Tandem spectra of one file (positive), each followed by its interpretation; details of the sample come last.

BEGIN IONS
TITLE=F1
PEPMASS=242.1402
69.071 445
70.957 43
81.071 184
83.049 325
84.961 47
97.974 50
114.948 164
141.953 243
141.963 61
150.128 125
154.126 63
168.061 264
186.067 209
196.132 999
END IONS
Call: Small ions: 150.128 C10H16N+, 81.071 C6H9+, 69.071 C5H9+. Retention 16.1 min.

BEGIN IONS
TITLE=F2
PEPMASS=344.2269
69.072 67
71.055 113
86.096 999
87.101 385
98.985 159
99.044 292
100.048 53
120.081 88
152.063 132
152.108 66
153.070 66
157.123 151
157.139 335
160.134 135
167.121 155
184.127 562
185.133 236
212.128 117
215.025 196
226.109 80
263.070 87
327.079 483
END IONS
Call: Small ions: 157.123 C9H17O2+, 152.108 C9H14NO+, 120.081 C8H10N+, 86.096 C5H12N+. Often a marker: 86.096 (leucine or isoleucine immonium); isomers are possible. Retention 16.1 min.

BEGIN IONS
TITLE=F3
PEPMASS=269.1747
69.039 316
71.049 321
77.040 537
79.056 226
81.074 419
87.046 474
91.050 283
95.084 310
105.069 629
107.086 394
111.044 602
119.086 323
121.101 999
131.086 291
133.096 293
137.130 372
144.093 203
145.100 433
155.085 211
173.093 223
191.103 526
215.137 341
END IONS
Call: C15H25O4+; most likely C15H24O4 as [M+H]+. No structure assigned. Confidence 0.76. Retention 16.2 min.
Peak assignments: 71.049: C4H7O+; 77.040: C6H5+; 95.084: C7H11+; 105.069: C8H9+; 107.086: C8H11+; 111.044: C6H7O2+; 119.086: C9H11+; 121.101: C9H13+; 131.086: C10H11+; 145.100: C11H13+; 155.085: C12H11+

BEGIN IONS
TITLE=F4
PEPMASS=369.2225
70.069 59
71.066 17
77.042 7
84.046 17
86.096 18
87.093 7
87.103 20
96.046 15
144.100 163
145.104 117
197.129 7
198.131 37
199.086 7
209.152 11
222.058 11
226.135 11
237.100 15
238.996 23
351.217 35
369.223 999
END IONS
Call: Small ions: 96.046 C5H6NO+, 86.096 C5H12N+. Retention 16.2 min.

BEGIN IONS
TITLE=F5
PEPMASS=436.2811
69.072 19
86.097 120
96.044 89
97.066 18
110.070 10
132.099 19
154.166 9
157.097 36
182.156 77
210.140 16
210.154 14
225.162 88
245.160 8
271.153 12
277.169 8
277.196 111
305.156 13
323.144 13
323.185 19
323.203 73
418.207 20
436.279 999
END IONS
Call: Small ions: 97.066 C6H9O+, 86.097 C5H12N+. Often a marker: 86.097 (leucine or isoleucine immonium); isomers are possible. Retention 16.2 min.

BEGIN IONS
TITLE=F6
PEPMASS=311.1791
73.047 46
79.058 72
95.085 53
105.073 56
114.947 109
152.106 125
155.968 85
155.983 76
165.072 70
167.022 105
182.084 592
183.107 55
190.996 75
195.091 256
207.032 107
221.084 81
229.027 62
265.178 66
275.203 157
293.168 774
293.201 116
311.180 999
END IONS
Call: Mass differences fit H2O to 293.168, HCl to 275.203. Small ions: 95.085 C7H11+. Retention 16.2 min.

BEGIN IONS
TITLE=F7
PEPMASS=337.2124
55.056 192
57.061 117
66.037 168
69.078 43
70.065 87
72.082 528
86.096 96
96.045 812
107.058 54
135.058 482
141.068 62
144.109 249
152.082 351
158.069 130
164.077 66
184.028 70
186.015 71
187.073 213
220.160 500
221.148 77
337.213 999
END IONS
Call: Small ions: 86.096 C5H12N+, 72.082 C4H10N+, 70.065 C4H8N+. Retention 16.2 min.

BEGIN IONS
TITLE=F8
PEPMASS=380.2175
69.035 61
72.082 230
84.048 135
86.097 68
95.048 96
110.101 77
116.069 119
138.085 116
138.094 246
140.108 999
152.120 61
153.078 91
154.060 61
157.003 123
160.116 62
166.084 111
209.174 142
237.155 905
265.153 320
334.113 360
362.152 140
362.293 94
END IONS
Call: Small ions: 86.097 C5H12N+, 72.082 C4H10N+. Retention 16.2 min.

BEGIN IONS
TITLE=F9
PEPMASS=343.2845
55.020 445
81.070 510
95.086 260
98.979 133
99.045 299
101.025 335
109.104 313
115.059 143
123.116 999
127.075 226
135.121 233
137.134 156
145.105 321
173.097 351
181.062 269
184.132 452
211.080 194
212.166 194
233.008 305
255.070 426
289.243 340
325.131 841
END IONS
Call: Ion formula probably C20H39O4+. Retention 16.2 min.

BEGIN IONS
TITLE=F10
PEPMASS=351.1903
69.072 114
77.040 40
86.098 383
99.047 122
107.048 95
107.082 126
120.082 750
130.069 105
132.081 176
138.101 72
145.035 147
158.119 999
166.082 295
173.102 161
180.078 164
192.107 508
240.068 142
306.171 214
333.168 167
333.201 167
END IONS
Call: Ion formula probably C18H27N2O5+. Retention 16.2 min.

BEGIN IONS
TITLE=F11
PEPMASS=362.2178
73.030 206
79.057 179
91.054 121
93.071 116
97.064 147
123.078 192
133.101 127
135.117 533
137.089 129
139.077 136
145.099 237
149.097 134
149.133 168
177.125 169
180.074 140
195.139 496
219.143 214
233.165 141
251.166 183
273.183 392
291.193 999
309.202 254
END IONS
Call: Small ions: 149.133 C11H17+, 149.097 C10H13O+, 135.117 C10H15+, 133.101 C10H13+, 93.071 C7H9+. Retention 16.2 min.

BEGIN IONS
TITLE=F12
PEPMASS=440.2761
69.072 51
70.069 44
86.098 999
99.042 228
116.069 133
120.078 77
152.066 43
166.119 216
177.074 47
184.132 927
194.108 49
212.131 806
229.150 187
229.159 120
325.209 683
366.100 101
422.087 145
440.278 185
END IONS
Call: Ion formula probably C22H38N3O6+. Likely class: Carboxylic acids and derivatives. Confidence 0.81. Retention 16.2 min.
Peak assignments: 86.098: C5H12N+; 116.069: C5H10NO2+; 120.078: C3H10N3O2+; 152.066: C3H10N3O4+; 166.119: C5H16N3O3+; 184.132: C10H18NO2+; 229.159: C16H21O+; 440.278: C22H38N3O6+ (precursor)

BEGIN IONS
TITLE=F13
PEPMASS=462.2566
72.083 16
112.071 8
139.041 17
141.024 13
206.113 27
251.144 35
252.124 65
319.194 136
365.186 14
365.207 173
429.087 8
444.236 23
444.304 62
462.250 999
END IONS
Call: Candidate ion formulas, none certain: C28H36N3OS+ 0.10. Retention 16.2 min.

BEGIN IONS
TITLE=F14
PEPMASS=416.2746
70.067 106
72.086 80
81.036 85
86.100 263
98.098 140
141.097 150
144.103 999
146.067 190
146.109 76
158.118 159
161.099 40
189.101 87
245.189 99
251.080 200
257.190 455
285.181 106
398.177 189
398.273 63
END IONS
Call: Ion formula probably C20H38N3O6+. Retention 16.2 min.

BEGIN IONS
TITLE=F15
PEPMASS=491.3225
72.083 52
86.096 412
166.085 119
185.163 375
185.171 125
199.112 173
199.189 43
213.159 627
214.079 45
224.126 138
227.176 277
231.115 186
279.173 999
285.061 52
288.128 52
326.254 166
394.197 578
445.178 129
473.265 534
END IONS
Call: Ion formula probably C26H43N4O5+. Retention 16.2 min.

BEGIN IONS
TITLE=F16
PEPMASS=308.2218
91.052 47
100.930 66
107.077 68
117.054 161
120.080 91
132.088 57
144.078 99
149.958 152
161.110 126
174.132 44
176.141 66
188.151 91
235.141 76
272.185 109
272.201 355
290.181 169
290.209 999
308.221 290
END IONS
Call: C18H30NO3+; most likely C18H29NO3 as [M+H]+. No structure assigned. Retention 16.3 min.

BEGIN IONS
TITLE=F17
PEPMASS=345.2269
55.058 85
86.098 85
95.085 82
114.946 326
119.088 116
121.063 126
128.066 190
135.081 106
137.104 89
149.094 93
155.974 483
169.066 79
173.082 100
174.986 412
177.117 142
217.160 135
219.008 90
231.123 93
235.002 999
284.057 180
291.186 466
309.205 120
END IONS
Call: Ion formula probably C18H33O6+. This spectrum alone may not be enough to confirm it. Much of the strong signal is not assigned to this ion. Retention 16.3 min.

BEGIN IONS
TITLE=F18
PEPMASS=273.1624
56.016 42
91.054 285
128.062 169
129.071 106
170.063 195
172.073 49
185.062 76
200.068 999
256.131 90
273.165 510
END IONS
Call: Small ions: 129.071 C10H9+, 91.054 C7H7+. Often a marker: 91.054 (benzyl or tropylium); isomers are possible. Retention 16.3 min.

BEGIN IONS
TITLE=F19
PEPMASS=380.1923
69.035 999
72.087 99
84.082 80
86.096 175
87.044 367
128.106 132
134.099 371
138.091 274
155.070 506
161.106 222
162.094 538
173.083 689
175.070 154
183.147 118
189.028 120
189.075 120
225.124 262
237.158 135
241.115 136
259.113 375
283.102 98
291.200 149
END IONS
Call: Small ions: 87.044 C4H7O2+, 86.096 C5H12N+, 84.082 C5H10N+. Often a marker: 86.096 (leucine or isoleucine immonium); isomers are possible. Retention 16.3 min.

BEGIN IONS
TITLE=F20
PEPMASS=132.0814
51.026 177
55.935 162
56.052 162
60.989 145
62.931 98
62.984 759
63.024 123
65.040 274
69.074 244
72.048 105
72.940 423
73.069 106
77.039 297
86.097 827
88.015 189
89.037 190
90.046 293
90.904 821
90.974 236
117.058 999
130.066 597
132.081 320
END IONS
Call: Ion formula C9H10N+; adduct and structure open. A better scan would help confirm this. Much of the strong signal is not assigned to this ion. Retention 16.3 min.

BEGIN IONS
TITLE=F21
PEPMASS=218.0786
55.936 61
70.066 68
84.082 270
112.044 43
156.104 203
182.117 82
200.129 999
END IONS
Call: Ion formula C10H13NNaO3+; adduct and structure open. This ion alone may not settle the call. Much of the strong signal is not assigned to this ion. Retention 16.3 min.

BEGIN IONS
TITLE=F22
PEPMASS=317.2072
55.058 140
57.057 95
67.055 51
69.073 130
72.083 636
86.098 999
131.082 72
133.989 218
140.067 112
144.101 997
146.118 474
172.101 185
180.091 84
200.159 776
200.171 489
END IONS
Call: Small ions: 146.118 C7H16NO2+, 86.098 C5H12N+, 67.055 C5H7+. Often a marker: 86.098 (leucine or isoleucine immonium); isomers are possible. Retention 16.3 min.

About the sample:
Source given for the study: vinegar
Instrument: Agilent 5977B,  TripleTOF5600
Material: commercial vinegar
Title: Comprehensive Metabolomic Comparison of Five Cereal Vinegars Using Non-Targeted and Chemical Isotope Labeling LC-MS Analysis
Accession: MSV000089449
